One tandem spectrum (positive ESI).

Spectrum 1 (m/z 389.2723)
**High (> 50 %)** 335.2398 [C24H31O+ loss of 3 H2O] 353.2505 [C24H33O2+ loss of 2 H2O]
**Mid (15–50 %)** 133.1019 [C10H13+] 143.0861 [C11H11+] 145.1019 [C11H13+] 157.1022 [C12H13+] 159.1180 [C12H15+] 171.1180 [C13H15+] 175.1131 [C12H15O+] 197.1338 [C15H17+] 199.1497 [C15H19+] 209.1339 [C16H17+] 211.1496 [C16H19+] 225.1656 [C17H21+] 227.1449 [C16H19O+] 235.1503 243.1396 [C16H19O2+] 245.1557 [C16H21O2+] 253.1600 271.1714 [C18H23O2+] 317.2291 [C24H29+ loss of H8O4] 336.2435 354.2541 371.2612 [C24H35O3+ loss of H2O]
**Low (≤ 15 %)** 147.1175 [C11H15+] 169.1028 [C13H13+] 183.1185 [C14H15+] 185.1336 [C14H17+] 215.1451 [C15H19O+] 223.1504 225.1298 229.1600 [C16H21O+] 241.1604 [C17H21O+] 243.1754 [C17H23O+] 297.1878 311.2030 [C21H27O2+ loss of C3H10O2]
Annotation?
Tentative composition C24H37O4+. This scan alone may not settle the call. Confidence 0.85. RT = 291 s

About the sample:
Source: Acinonyx jubatus
MS platform: maXis
Preparation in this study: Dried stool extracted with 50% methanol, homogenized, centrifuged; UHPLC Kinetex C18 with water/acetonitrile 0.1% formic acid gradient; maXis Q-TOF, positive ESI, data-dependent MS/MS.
Treatment: Special Beef diet
Material: feces
Health: healthy
Study: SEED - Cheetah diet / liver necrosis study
